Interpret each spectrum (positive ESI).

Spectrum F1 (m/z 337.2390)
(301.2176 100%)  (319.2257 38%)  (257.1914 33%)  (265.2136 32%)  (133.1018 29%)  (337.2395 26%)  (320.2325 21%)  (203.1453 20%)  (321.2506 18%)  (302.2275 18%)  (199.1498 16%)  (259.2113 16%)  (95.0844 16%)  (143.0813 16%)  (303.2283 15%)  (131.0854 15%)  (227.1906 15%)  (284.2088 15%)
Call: Ion formula C20H33O4+; adduct and structure open. RT 4.9 min.

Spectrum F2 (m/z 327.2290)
(196.1357 100%)(C11H18NO2+)  (168.1395 44%)(C10H18NO+)  (327.2287 19%)(C17H31N2O4+ precursor)  (311.2979 15%)  (116.0700 13%)(C5H10NO2+)  (197.1369 13%)  (291.1953 12%)  (229.1566 11%)(C11H21N2O3+ (C6H10O lost))  (325.1983 11%)  (97.1037 10%)  (295.1863 10%)  (248.2062 9%)  (128.0319 9%)  (130.0181 9%)  (151.1114 9%)(C10H15O+)  (275.1657 8%)  (109.1030 8%)  (250.0746 8%)
Call: C17H31N2O4+; most likely C17H30N2O4 as [M+H]+. No structure assigned. This scan alone may not settle the call. RT 4.8 min.

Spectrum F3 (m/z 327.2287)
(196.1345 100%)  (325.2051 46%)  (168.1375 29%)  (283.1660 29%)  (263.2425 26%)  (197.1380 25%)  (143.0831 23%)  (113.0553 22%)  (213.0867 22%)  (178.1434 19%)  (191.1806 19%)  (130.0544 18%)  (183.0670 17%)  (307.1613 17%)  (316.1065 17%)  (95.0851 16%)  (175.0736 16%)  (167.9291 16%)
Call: Ion formula probably C17H31N2O4+. This scan alone may not settle the call. RT 4.8 min.

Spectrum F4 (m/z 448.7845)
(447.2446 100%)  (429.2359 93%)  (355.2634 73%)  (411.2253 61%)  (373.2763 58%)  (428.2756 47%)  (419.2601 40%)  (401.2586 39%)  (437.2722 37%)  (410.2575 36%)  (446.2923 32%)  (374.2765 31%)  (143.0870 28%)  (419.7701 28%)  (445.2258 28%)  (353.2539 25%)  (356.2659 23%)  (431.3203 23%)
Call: By mass alone: 143.0870 C11H11+. Formula: undetermined. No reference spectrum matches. RT 5.1 min.

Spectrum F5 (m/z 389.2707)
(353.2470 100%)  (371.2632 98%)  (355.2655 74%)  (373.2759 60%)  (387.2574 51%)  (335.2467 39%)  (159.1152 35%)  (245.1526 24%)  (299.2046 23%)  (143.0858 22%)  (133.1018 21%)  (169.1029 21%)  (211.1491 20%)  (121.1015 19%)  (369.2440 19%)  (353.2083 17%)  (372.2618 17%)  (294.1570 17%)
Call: C24H37O4+; most likely C24H36O4 as [M+H]+. No structure assigned. RT 5.0 min.

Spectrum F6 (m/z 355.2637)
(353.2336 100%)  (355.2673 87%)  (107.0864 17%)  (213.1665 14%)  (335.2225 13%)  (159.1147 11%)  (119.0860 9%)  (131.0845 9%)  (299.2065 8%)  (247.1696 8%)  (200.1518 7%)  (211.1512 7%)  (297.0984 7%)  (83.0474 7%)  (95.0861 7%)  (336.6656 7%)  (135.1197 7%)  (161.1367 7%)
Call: Ion formula probably C24H35O2+. May be an in-source fragment. RT 4.9 min.

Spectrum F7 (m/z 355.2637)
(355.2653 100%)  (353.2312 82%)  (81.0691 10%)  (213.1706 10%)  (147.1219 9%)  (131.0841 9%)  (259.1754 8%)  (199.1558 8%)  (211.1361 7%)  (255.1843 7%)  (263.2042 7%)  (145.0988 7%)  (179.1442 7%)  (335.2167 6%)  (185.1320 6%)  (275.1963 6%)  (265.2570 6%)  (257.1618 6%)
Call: Ion formula probably C24H35O2+. May be an in-source fragment. RT 4.9 min.

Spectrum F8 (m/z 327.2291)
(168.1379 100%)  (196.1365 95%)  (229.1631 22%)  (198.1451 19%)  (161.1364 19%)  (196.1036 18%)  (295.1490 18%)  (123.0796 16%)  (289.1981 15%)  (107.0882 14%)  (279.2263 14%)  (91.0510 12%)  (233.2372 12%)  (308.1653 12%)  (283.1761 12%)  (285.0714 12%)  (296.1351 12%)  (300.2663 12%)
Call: Ion formula probably C17H31N2O4+. This scan alone may not settle the call. Much of the strong signal is not assigned to this ion. RT 4.8 min.

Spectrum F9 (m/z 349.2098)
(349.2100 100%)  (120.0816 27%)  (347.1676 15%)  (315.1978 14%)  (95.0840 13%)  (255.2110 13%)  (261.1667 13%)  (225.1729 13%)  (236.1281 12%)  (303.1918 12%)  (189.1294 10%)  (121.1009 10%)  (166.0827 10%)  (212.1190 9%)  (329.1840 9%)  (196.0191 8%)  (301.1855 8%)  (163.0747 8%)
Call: Ion formula probably C17H30N2NaO4+. This ion alone may not settle the call. RT 4.8 min.

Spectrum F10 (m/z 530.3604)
(530.3600 100%)(C30H48N3O5+ precursor)  (362.2325 50%)(C21H32NO4+)  (512.3458 27%)(C30H46N3O4+ (H2O lost))  (156.0779 22%)(C6H10N3O2+)  (465.2511 21%)  (344.2239 17%)(C21H30NO3+)  (494.3374 14%)(C30H44N3O3+ (2 H2O lost))  (511.2584 13%)  (513.3540 11%)  (483.2619 10%)  (447.2455 10%)  (493.2565 8%)  (279.2336 7%)(C18H31O2+)  (527.2386 7%)  (110.0716 7%)(C5H8N3+)  (253.2019 7%)  (215.1793 6%)(C16H23+)  (325.2063 6%)
Call: Ion formula probably C30H48N3O5+. RT 5.0 min.

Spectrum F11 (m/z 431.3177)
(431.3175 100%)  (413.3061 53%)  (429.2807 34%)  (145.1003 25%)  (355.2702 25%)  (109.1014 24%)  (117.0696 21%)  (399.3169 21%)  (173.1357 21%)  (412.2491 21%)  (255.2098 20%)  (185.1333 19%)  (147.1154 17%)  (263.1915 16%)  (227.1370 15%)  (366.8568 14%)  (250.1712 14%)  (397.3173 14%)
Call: Ion formula probably C27H43O4+. RT 5.0 min.

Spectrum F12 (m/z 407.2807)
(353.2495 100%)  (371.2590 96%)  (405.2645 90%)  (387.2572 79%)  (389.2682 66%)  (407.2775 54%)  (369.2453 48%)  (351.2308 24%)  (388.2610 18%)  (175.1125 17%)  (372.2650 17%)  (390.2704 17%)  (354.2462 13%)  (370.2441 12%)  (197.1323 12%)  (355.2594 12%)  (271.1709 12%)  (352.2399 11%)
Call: Ion formula C24H39O5+; adduct and structure open. RT 5.0 min.

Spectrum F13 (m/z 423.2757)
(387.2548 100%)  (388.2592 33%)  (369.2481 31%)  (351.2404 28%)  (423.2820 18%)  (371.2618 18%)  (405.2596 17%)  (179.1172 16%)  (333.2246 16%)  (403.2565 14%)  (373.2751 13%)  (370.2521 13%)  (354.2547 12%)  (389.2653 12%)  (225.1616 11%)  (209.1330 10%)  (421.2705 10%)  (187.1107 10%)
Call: Ion formula probably C24H39O6+. RT 4.9 min.

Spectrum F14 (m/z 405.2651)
(387.2548 100%)(C24H35O4+ (H2O lost))  (369.2441 44%)(C24H33O3+ (2 H2O lost))  (371.2600 33%)  (388.2571 27%)  (351.2315 24%)(C24H31O2+ (3 H2O lost))  (405.2639 22%)(C24H37O5+ precursor)  (353.2512 18%)  (389.2701 17%)  (403.2506 12%)  (385.2430 11%)  (173.1333 10%)(C13H17+)  (333.2197 10%)(C24H29O+ (H8O4 lost))  (147.1180 10%)(C11H15+)  (323.2347 10%)  (185.1346 10%)(C14H17+)  (370.2458 9%)  (239.1448 9%)  (201.1658 9%)(C15H21+)
Call: C24H37O5+; most likely C24H36O5 as [M+H]+. No structure assigned. Class: Steroids and steroid derivatives. RT 4.8 min.
Possible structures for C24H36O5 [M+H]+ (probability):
- 3alpha-Hydroxy-1,7-dioxo-5beta-cholan-24-oic Acid, CC(CCC(=O)O)C1CCC2C3C(=O)CC4CC(O)CC(=O)C4(C)C3CCC12C 5%
- CC(CCC(=O)O)C1CCC2C3C(=O)C(O)C4CC(=O)CCC4(C)C3CCC12C 5%
- none of these 90%

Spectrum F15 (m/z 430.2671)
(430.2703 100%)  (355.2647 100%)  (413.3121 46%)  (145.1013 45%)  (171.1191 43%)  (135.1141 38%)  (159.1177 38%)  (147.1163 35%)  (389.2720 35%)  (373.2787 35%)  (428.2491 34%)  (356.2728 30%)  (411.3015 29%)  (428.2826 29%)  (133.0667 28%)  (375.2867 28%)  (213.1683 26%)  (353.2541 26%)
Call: By mass alone: 159.1177 C12H15+. Formula: undetermined. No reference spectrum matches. RT 5.2 min.

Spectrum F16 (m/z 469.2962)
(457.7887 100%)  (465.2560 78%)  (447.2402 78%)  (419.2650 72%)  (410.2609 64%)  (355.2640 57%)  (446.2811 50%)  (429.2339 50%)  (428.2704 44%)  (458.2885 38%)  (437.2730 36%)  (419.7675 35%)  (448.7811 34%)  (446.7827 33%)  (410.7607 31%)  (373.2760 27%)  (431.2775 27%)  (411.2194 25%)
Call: Ion formula probably C27H42NaO5+. This ion alone may not settle the call. Much of the strong signal is not assigned to this ion. RT 5.1 min.

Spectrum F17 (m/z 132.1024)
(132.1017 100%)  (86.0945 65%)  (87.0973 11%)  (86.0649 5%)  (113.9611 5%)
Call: Ion formula C6H14NO2+; adduct and structure open. This scan alone may not settle the call. RT 4.9 min.

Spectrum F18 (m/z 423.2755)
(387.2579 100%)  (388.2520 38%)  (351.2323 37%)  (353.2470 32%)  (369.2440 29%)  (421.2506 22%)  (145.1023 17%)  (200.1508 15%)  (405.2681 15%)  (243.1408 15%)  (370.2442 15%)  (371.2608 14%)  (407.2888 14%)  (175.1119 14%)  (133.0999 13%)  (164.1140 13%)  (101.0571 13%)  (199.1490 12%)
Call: Ion formula C24H39O6+; adduct and structure open. RT 5.0 min.

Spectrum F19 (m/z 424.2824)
(196.1355 100%)(C11H18NO2+)  (373.2729 59%)  (355.2637 53%)  (309.2181 52%)(C17H29N2O3+)  (405.2650 36%)  (371.2563 27%)(C19H35N2O5+ (C3H3N lost))  (387.2492 26%)  (422.2629 24%)  (369.2437 24%)  (168.1386 23%)(C10H18NO+)  (356.2633 20%)  (295.2285 19%)(C18H31O3+)  (243.1403 18%)  (351.2372 17%)  (391.2818 16%)  (374.2786 15%)  (370.2574 15%)(C20H36NO5+ (C2H2N2 lost))  (351.1954 14%)(C18H27N2O5+ (C4H11N lost))
Call: C22H38N3O5+; most likely C22H37N3O5 as [M+H]+. No structure assigned. This scan alone may not settle the call. RT 4.8 min.

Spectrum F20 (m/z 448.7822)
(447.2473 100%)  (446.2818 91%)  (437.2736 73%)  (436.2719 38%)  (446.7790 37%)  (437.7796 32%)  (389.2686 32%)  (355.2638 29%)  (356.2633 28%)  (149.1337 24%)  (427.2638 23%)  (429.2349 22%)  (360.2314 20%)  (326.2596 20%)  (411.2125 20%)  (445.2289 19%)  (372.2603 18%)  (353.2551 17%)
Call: By mass alone: 149.1337 C11H17+. Formula: undetermined. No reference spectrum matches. RT 5.3 min.

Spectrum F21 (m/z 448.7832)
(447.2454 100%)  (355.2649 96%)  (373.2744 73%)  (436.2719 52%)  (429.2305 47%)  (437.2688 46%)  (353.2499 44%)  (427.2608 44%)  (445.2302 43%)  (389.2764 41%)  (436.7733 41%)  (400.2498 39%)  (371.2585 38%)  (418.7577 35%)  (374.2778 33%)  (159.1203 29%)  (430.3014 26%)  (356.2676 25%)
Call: Formula: undetermined. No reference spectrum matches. RT 5.1 min.

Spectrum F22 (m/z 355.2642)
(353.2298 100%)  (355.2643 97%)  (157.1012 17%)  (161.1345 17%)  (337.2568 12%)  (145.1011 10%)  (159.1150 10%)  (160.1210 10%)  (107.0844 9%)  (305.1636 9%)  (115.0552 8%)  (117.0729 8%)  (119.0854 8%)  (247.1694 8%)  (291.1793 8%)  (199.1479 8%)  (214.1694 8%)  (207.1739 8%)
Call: Ion formula probably C24H35O2+. May be an in-source fragment. RT 4.9 min.

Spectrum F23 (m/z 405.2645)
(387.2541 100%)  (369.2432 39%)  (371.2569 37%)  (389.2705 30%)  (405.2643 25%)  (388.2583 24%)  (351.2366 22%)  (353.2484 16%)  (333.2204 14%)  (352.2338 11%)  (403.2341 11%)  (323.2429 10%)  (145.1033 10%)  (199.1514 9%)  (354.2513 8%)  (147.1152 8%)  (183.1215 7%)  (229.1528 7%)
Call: Ion formula C24H37O5+; adduct and structure open. This scan alone may not settle the call. RT 4.8 min.

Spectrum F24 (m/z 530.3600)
(530.3593 100%)(C30H48N3O5+ precursor)  (512.3469 31%)(C30H46N3O4+ (H2O lost))  (156.0778 23%)(C6H10N3O2+)  (362.2359 22%)(C21H32NO4+)  (513.3497 13%)  (494.3413 12%)(C30H44N3O3+ (2 H2O lost))  (344.2249 9%)(C21H30NO3+)  (495.3375 8%)  (483.2606 7%)  (110.0737 5%)  (429.2379 5%)(C24H33N2O5+)  (511.2498 4%)  (187.1468 4%)  (411.2297 4%)  (484.2755 4%)  (363.2399 4%)  (340.2826 3%)  (321.2539 3%)(C19H33N2O2+)
Call: C30H48N3O5+; most likely C30H47N3O5 as [M+H]+. No structure assigned. Class: Steroids and steroid derivatives. RT 4.9 min.

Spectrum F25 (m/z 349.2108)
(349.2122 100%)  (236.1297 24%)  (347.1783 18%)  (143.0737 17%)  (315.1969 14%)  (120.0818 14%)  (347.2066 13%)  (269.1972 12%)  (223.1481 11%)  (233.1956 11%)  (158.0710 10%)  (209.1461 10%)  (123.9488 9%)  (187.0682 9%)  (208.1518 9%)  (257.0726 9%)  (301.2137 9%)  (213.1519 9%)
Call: Ion formula probably C17H30N2NaO4+. This ion alone may not settle the call. RT 4.8 min.

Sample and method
Organism or sample type: Mus musculus
Mass spectrometer: maXis
This injection: method: reverse phase C18, ESI positive, maXis Impact HD; strain: C57Bl/6; health: NASH, HCC, CD8KO; time: 11 months; material: feces; genotype: Cd8a knockout; treatment: high-fat diet; antibiotics: none; extract: ethanol-water (9:1)
Project: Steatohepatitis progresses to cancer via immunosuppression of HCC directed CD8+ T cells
